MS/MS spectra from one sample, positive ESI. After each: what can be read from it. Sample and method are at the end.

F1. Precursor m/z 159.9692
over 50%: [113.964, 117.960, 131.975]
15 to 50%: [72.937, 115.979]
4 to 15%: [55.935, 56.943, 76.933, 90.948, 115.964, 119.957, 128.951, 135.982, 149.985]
Reads as inorganic or metal-containing ion. Confidence 0.80. RT = 500 s

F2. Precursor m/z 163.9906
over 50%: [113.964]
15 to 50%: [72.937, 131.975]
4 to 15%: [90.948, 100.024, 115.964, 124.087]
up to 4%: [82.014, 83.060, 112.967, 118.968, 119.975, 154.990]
Reads as inorganic or metal-containing ion. Confidence 0.80. RT = 500 s

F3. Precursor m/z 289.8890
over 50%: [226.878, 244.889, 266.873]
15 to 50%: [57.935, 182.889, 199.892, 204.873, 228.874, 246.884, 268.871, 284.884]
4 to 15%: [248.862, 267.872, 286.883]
Reads as inorganic or metal-containing ion. Confidence 0.80. RT = 501 s

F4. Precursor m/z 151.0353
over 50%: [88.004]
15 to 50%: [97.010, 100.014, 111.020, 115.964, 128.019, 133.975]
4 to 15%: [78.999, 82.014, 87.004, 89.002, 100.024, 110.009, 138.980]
Reads as magnesium adduct ion (MgC5H7N2O2+). This scan alone may not settle the call. Confidence 0.77. RT = 501 s

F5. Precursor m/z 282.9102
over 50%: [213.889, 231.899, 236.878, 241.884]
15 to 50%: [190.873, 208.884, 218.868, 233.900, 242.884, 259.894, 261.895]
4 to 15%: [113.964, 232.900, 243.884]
Reads as inorganic or metal-containing ion. Confidence 0.80. RT = 502 s

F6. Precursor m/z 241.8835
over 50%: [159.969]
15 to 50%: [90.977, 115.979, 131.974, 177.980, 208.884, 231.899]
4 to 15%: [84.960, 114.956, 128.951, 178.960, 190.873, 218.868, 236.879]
Reads as inorganic or metal-containing ion. Confidence 0.80. RT = 502 s

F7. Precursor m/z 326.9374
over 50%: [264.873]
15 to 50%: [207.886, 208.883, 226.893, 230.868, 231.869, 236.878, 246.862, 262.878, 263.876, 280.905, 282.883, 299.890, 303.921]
Reads as inorganic or metal-containing ion. Confidence 0.80. RT = 503 s

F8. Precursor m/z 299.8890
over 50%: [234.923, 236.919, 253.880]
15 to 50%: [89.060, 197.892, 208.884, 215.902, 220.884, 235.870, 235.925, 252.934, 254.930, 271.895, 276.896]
Reads as inorganic or metal-containing ion. Confidence 0.80. RT = 503 s

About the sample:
MS platform: Q Exactive
Preparation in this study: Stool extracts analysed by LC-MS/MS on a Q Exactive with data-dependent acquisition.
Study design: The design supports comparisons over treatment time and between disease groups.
Run type: pooled QC
Title: Untargeted Metabolomics Samples UCSD
